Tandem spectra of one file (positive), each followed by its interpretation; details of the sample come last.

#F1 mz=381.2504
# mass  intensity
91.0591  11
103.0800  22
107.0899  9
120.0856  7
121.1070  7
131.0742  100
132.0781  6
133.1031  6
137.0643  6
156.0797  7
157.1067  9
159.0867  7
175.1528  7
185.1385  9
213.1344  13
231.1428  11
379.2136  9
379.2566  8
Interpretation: Best ion formula, uncertain: C18H37O8+. This ion alone may not settle the call. Some main peaks are unassigned, so the spectrum may be mixed. Retention time: 266 s.

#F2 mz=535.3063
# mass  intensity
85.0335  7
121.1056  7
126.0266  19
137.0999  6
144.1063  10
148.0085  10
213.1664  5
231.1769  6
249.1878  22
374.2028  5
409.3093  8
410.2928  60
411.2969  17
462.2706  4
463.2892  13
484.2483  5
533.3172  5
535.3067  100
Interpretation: Best ion formula, uncertain: C25H47N2O8S+. Estimated probability 0.64. Retention time: 278 s.
Chance of each structure for C25H46N2O8S [M+H]+: C[N+](C)(C)CC(CC(=O)[O-])OC(=O)CCCCCCCC=CCCCCCC(=O)NCCS(=O)(=O)O (in silico) (22%); something else (78%)
Peak formulas, by exact mass: 148.0085: C4H6NO3S+; 213.1664: C16H21+; 231.1769: C16H23O+; 374.2028: C18H32NO5S+; 463.2892: C22H43N2O6S+ loss of C3H4O2; 535.3067: C25H47N2O8S+ (precursor)

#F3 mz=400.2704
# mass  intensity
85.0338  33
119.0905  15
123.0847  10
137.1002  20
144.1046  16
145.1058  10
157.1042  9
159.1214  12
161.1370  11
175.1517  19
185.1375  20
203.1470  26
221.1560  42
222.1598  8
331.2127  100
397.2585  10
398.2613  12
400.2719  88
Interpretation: Composition C21H38NO6+; not identified further. Retention time: 280 s.

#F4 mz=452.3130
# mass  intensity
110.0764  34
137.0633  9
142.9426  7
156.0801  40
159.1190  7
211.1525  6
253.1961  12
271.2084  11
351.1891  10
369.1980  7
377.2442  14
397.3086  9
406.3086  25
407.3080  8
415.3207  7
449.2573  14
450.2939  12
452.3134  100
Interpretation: Best ion formula, uncertain: C24H42N3O5+. Retention time: 273 s.

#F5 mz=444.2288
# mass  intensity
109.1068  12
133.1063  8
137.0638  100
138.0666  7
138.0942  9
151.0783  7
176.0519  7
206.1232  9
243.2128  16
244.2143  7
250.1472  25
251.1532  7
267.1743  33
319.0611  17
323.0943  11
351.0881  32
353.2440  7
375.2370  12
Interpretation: Best ion formula, uncertain: C25H31N3NaO3+. This spectrum alone may not be enough to confirm it. Some main peaks are unassigned, so the spectrum may be mixed. Retention time: 282 s.

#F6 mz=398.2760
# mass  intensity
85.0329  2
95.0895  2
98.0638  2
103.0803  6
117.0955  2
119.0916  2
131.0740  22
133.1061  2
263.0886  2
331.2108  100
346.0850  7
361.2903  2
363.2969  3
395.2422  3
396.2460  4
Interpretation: Best ion formula, uncertain: C18H40NO8+. This ion alone may not settle the call. Estimated probability 0.83. Retention time: 267 s.
Peak formulas, by exact mass: 331.2108: C17H31O6+ loss of CH9NO2

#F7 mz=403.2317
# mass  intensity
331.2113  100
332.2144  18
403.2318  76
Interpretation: Likely formula C18H36O8 ([M+Na]+, ion C18H36NaO8+). Estimated probability 0.85. Retention time: 266 s.
Chance of each structure for C18H36O8 [M+Na]+: CC(O)COC(C)COC(C)COC(C)COC(C)COCCC(=O)O (30%); CCC(C)COCCOCCOCCOCCOCCOCCC(=O)O (12%); CC(O)COC(C)COC(C)COC(C)COC(C)COC(C)C(=O)O (in silico) (3%); something else (55%)

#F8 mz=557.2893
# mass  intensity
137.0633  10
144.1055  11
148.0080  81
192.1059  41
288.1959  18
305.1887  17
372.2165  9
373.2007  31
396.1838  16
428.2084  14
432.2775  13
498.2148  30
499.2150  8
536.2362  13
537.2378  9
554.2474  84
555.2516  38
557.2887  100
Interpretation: Best ion formula, uncertain: C25H46N2NaO8S+. This ion alone may not settle the call. Estimated probability 0.71. Retention time: 278 s.
Peak formulas, by exact mass: 137.0633: C5H13O2S+; 148.0080: C4H6NO3S+; 192.1059: C8H18NO2S+; 396.1838: C18H31NNaO5S+; 498.2148: C22H37NNaO8S+ loss of C3H9N; 499.2150: C21H36N2NaO8S+ loss of C4H10; 557.2887: C25H46N2NaO8S+ (precursor)

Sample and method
Source: Mus musculus
Acquired on: impact
Study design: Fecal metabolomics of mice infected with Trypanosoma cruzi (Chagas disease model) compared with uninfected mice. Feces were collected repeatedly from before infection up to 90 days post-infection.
This injection: time: day 7 post-infection; health: healthy; latitude and longitude as deposited: 32.84 N, 117.26 W; extract: 50% methanol; method: LC-MS C18 positive ESI, maXis Impact; material: feces; treatment: uninfected control; infection phase: post
